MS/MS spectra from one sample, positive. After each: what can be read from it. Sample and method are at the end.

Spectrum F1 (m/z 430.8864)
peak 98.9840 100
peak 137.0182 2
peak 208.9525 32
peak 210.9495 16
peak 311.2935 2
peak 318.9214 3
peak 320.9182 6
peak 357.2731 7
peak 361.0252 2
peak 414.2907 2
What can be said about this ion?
Reads as inorganic or metal-containing ion. Estimated probability 0.80. Retention time: 37.6 min.

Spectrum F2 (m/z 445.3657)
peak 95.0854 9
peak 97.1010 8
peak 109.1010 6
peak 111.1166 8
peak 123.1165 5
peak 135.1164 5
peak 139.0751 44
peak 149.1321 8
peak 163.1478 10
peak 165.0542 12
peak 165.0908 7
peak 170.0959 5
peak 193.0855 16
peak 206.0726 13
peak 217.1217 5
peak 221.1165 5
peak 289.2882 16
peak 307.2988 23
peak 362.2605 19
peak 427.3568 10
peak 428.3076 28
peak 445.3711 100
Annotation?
Losses from the precursor: H2O to 427.3568. Low-mass fragments fit 170.0959 C12H12N+, 163.1478 C12H19+, 149.1321 C11H17+, 135.1164 C10H15+, 123.1165 C9H15+, 111.1166 C8H15+, 109.1010 C8H13+, 97.1010 C7H13+, 95.0854 C7H11+. Retention time: 40.1 min.

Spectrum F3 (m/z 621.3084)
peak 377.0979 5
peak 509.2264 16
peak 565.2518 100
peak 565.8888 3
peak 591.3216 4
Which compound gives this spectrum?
Composition C33H51O7P2+; not identified further. A better scan would help confirm this. Retention time: 37.8 min.

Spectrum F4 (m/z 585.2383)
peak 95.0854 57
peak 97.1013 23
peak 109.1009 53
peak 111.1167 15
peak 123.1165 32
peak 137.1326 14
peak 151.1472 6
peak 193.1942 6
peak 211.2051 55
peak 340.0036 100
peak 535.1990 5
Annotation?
Low-mass fragments fit 137.1326 C10H17+, 123.1165 C9H15+, 111.1167 C8H15+, 109.1009 C8H13+, 97.1013 C7H13+, 95.0854 C7H11+. Formula candidates: C25H37N4O12+, score 0.15. Retention time: 37.6 min.

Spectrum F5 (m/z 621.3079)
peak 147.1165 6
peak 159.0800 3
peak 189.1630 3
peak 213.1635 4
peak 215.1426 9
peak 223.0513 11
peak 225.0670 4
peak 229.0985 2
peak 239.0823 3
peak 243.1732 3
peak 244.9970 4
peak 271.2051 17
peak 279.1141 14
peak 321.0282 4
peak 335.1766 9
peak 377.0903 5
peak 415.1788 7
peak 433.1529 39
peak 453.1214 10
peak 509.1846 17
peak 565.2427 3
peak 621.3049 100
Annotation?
Low-mass fragments fit 147.1165 C11H15+. Formula candidates: C33H51O7P2+, score 0.20. Retention time: 40.0 min.

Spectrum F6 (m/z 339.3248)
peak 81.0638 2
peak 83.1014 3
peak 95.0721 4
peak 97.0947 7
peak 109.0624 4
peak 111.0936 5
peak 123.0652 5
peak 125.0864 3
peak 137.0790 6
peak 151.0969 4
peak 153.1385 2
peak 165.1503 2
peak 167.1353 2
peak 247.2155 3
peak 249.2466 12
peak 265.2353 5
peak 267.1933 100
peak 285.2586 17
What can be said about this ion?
Composition C22H43O2+; not identified further. A better scan would help confirm this. Some main peaks are unassigned, so the spectrum may be mixed. Retention time: 39.5 min.

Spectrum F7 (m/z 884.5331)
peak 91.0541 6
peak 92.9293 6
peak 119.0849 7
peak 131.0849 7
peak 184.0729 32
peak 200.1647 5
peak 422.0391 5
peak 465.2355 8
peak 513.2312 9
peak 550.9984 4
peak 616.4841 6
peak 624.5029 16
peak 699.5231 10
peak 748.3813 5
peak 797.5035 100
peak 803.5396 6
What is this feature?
Low-mass fragments fit 131.0849 C10H11+, 119.0849 C9H11+, 91.0541 C7H7+. Retention time: 39.8 min.

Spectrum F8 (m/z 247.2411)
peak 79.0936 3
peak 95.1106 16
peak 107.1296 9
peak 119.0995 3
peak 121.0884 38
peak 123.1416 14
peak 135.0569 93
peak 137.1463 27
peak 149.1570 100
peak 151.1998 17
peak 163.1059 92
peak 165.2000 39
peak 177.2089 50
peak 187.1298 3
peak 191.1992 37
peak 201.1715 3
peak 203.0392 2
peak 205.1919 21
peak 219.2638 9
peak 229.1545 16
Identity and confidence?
Composition C18H31+; not identified further. A better scan would help confirm this. Some main peaks are unassigned, so the spectrum may be mixed. Retention time: 38.3 min.

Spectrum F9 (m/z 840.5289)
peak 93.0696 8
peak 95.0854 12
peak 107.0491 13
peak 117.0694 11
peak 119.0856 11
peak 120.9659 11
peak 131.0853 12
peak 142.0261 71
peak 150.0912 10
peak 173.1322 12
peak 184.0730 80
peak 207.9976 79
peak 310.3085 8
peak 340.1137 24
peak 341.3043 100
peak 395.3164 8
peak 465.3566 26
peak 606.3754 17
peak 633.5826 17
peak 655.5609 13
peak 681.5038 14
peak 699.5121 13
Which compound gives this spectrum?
Losses from the precursor: C2H8NO4P to 699.5121. Low-mass fragments fit 173.1322 C13H17+, 150.0912 C9H12NO+, 131.0853 C10H11+, 119.0856 C9H11+, 117.0694 C9H9+, 107.0491 C7H7O+, 95.0854 C7H11+, 93.0696 C7H9+. Retention time: 37.0 min.

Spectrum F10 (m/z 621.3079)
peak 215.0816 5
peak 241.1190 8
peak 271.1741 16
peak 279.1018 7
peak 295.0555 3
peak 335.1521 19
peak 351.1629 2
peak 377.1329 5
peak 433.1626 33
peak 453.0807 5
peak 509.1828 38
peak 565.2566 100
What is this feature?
Composition C33H51O7P2+; not identified further. A better scan would help confirm this. Retention time: 36.8 min.

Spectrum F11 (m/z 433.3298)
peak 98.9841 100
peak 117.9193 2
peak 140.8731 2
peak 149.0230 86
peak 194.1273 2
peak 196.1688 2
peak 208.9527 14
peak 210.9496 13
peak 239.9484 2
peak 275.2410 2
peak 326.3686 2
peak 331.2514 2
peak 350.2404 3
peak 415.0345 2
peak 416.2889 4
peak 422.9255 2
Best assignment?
Ion formula probably C27H45O4+. Some main peaks are unassigned, so the spectrum may be mixed. Retention time: 39.7 min.

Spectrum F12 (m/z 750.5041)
peak 91.0541 17 (C7H7+)
peak 93.0698 15 (C7H9+)
peak 95.0854 20 (C7H11+)
peak 105.0696 20 (C8H9+)
peak 117.0696 20 (C9H9+)
peak 119.0852 18 (C9H11+)
peak 129.0695 20 (C10H9+)
peak 131.0851 31 (C10H11+)
peak 133.1009 20 (C10H13+)
peak 143.0849 19 (C11H11+)
peak 145.1005 18 (C11H13+)
peak 157.1006 16 (C12H13+)
peak 159.1164 22 (C12H15+)
peak 169.1007 12 (C13H13+)
peak 171.1162 20 (C13H15+)
peak 184.0728 96 (C5H15NO4P+)
peak 185.1318 13 (C14H17+)
peak 227.1788 25 (C17H23+)
peak 269.1893 15 (C19H25O+)
peak 341.3036 64 (C21H41O3+)
peak 395.3147 18 (C24H43O4+)
peak 609.4853 100
Annotation?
Composition C42H73NO8P+; not identified further. Likely class: Glycerophospholipids. Estimated probability 1.00. Retention time: 37.5 min.

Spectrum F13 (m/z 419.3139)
peak 95.0852 3
peak 109.1005 3
peak 121.1015 2
peak 123.1164 4
peak 128.9530 4
peak 149.0230 100 (C8H5O3+)
peak 308.1523 3
peak 309.1610 2
peak 336.2285 2
Identity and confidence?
Ion C26H43O4+, likely [M+H]+ of C26H42O4; structure open. Likely class: Benzene and substituted derivatives. Estimated probability 0.88. Retention time: 39.0 min.
Ranked candidates for C26H42O4 [M+H]+: Diisononyl phthalate, CC(C)CCCCCCOC(=O)c1ccccc1C(=O)OCCCCCCC(C)C 0.30; Dinonyl phthalate, CCCCCCCCCOC(=O)c1ccccc1C(=O)OCCCCCCCCC 0.04; 2-octadecoxycarbonylbenzoic acid, CCCCCCCCCCCCCCCCCCOC(=O)c1ccccc1C(=O)O 0.03; something else 0.63

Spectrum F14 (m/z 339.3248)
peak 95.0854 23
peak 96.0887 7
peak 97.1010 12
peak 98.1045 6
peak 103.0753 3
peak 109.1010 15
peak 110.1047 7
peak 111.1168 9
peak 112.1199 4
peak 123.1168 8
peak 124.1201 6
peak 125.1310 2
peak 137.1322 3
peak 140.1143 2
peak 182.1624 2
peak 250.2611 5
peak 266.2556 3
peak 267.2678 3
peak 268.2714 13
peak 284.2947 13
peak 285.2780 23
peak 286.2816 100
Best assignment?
Composition C22H43O2+; not identified further. A better scan would help confirm this. Some main peaks are unassigned, so the spectrum may be mixed. Retention time: 39.2 min.

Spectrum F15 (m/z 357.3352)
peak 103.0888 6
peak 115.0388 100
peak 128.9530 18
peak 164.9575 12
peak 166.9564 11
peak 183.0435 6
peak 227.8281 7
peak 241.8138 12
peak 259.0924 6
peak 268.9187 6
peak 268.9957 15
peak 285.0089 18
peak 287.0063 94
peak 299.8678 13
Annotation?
Ion formula probably C22H45O3+. This ion alone may not settle the call. Retention time: 39.1 min.

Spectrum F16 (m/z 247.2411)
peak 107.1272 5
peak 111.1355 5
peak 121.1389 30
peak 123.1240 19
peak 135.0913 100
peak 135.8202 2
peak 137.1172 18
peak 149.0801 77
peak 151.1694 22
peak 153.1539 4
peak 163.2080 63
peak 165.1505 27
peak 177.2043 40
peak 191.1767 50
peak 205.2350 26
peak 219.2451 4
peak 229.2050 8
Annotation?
Composition C18H31+; not identified further. A better scan would help confirm this. Some main peaks are unassigned, so the spectrum may be mixed. Retention time: 39.4 min.

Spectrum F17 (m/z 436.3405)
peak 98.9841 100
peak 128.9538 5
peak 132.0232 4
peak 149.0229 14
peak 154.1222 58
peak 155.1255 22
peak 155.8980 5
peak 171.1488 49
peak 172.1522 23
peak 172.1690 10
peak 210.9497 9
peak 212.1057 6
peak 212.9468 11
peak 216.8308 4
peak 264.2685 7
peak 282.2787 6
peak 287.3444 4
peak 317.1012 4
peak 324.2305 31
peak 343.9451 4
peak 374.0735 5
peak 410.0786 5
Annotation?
Ion formula probably C26H46NO4+. A better scan would help confirm this. Retention time: 37.9 min.

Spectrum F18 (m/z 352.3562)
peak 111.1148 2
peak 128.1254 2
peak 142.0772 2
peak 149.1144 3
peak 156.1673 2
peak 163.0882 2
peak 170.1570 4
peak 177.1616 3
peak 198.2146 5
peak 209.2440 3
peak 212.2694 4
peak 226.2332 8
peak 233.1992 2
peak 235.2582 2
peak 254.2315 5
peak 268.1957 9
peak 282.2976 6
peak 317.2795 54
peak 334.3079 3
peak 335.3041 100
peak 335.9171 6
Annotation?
Composition C23H46NO+; not identified further. A better scan would help confirm this. Some main peaks are unassigned, so the spectrum may be mixed. Retention time: 37.1 min.

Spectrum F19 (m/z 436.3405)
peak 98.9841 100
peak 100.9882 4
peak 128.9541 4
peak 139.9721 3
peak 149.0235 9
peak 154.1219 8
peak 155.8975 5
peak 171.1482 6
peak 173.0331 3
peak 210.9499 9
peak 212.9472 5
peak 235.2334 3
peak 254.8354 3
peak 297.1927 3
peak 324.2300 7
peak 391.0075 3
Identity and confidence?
Ion formula probably C26H46NO4+. A better scan would help confirm this. Some main peaks are unassigned, so the spectrum may be mixed. Retention time: 39.0 min.

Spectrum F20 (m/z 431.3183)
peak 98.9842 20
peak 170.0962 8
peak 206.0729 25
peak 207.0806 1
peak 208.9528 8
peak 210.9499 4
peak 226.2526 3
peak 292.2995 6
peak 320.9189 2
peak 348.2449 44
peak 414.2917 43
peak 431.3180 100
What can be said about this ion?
Losses from the precursor: NH3 to 414.2917. Low-mass fragments fit 170.0962 C12H12N+. Retention time: 38.5 min.

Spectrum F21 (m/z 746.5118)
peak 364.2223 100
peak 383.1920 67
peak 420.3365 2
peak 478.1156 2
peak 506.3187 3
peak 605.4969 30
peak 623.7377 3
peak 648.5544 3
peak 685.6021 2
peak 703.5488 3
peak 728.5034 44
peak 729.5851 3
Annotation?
Losses from the precursor: H2O to 728.5034, C2H8NO4P to 605.4969. Formula candidates: C40H77NO7PS+, score 0.10. Retention time: 38.5 min.

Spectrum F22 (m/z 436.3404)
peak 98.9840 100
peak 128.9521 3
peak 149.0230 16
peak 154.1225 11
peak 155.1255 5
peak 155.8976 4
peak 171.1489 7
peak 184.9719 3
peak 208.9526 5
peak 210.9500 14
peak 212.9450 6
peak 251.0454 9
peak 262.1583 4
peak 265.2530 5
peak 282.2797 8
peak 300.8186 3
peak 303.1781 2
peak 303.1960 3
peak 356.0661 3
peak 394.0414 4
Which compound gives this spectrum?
Ion formula probably C26H46NO4+. A better scan would help confirm this. Some main peaks are unassigned, so the spectrum may be mixed. Retention time: 36.8 min.

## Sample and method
Organism: Mus musculus
Instrument: LTQ Orbitrap Velos
Sample metadata: material: brain cortex; treatment: wild-type West Nile virus; time: 1 days; extract: MPLEx chloroform/methanol, lipid phase; method: LC-MS/MS lipidomics, positive mode, C18 150 mm; strain: C57BL/6J
Project: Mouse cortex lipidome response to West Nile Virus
